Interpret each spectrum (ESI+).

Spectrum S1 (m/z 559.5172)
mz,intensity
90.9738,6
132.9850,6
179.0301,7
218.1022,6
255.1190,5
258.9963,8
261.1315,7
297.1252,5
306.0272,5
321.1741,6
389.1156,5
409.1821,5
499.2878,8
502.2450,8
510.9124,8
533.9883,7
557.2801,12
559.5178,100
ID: Ion formula C34H68N2NaO2+; adduct and structure open. This ion alone may not settle the call. Retention 10.3 min.

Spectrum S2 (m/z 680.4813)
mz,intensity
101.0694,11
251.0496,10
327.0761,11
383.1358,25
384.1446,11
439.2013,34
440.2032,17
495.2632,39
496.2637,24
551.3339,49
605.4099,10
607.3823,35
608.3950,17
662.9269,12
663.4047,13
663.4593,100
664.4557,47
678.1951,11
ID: Best ion formula, uncertain: C42H67NO4P+. A better scan would help confirm this. Retention 10.1 min.

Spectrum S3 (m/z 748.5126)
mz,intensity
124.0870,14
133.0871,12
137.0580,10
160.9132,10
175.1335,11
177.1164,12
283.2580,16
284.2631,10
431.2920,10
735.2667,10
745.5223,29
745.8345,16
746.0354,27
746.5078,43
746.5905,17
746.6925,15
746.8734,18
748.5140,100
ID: Fragments with one fitting formula: 124.0870 C6H10N3+. No formula scored well. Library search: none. Retention 9.4 min.

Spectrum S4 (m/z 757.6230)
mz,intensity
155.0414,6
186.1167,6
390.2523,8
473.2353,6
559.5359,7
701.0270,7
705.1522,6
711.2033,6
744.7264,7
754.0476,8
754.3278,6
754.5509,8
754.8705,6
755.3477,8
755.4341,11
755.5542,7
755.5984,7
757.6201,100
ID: Best ion formula, uncertain: C43H86N2O6P+. A better scan would help confirm this. Retention 10.4 min.

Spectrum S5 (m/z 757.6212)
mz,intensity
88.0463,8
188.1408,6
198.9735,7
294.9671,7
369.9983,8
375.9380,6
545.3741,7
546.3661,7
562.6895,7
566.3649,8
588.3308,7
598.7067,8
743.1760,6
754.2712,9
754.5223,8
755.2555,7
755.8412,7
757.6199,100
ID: Best ion formula, uncertain: C43H86N2O6P+. A better scan would help confirm this. Retention 10.4 min.

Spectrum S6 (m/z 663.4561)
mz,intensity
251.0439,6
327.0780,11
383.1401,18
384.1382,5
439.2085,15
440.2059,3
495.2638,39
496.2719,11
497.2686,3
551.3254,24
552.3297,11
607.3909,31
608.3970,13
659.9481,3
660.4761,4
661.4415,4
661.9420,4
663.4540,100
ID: Tentatively Tris(2,4-di-tert-butylphenyl)phosphate, CC(C)(C)c1ccc(OP(=O)(Oc2ccc(C(C)(C)C)cc2C(C)(C)C)Oc2ccc(C(C)(C)C)cc2C(C)(C)C)c(C(C)(C)C)c1 (C42H63O4P, [M+H]+). Estimated probability 0.61. Retention 10.1 min.
Chance of each structure for C42H63O4P [M+H]+: Tris(2,4-di-tert-butylphenyl)phosphate, CC(C)(C)c1ccc(OP(=O)(Oc2ccc(C(C)(C)C)cc2C(C)(C)C)Oc2ccc(C(C)(C)C)cc2C(C)(C)C)c(C(C)(C)C)c1: 61%; none of these: 39%
Peak assignments: 663.4540 C42H64O4P+ (precursor); 607.3909 C38H56O4P+; 496.2719 C30H41O4P+•; 495.2638 C30H40O4P+; 383.1401 C22H24O4P+; 327.0780 C18H16O4P+

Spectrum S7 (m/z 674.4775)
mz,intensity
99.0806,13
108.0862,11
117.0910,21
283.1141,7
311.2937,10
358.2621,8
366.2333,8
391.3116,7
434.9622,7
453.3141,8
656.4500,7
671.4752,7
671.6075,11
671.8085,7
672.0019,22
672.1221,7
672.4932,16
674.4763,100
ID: Fragments with one fitting formula: 117.0910 C6H13O2+, 99.0806 C6H11O+. No formula scored well. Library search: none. Retention 10.1 min.

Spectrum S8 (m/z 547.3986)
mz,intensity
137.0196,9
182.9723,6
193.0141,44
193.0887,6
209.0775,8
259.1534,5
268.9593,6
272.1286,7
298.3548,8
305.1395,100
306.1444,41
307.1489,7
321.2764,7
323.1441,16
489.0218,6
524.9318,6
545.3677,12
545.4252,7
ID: Ion C33H55O6+, likely [M+H]+ of C33H54O6; structure open. Retention 9.6 min.

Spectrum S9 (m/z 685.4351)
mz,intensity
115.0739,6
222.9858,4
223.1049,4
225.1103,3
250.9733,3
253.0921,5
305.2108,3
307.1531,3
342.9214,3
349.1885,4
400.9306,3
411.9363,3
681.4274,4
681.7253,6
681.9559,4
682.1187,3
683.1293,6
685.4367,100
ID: Ion formula C42H63NaO4P+; adduct and structure open. This ion alone may not settle the call. Retention 10.0 min.

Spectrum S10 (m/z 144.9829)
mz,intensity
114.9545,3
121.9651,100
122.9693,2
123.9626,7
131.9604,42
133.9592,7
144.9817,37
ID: Reads as inorganic or metal-containing ion. Estimated probability 0.80. Retention 10.3 min.

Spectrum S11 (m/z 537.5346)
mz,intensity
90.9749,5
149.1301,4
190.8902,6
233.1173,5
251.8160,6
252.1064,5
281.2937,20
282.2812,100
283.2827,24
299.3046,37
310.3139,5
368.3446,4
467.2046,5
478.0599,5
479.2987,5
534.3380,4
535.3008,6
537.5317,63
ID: Best ion formula, uncertain: C34H69N2O2+. A better scan would help confirm this. Retention 10.4 min.

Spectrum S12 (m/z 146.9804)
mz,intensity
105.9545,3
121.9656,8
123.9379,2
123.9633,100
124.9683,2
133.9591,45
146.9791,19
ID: Reads as inorganic or metal-containing ion. Estimated probability 0.80. Retention 10.3 min.

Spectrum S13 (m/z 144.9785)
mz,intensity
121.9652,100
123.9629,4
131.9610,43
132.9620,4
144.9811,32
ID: Reads as inorganic or metal-containing ion. Estimated probability 0.80. Retention 10.5 min.

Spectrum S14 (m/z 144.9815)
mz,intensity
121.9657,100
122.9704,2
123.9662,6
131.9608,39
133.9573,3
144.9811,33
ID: Reads as inorganic or metal-containing ion. Estimated probability 0.80. Retention 10.3 min.

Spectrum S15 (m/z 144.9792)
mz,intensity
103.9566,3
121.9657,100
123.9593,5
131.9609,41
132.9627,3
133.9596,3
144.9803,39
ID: Reads as inorganic or metal-containing ion. Estimated probability 0.80. Retention 10.4 min.

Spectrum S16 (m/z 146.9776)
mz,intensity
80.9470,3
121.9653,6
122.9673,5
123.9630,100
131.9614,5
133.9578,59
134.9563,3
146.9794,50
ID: Reads as inorganic or metal-containing ion. Estimated probability 0.80. Retention 10.5 min.

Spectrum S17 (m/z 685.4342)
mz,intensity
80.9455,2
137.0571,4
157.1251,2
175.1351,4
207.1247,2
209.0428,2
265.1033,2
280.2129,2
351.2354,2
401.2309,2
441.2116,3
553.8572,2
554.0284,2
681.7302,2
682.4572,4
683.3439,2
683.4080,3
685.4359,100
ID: Ion formula C42H63NaO4P+; adduct and structure open. This ion alone may not settle the call. Retention 10.0 min.
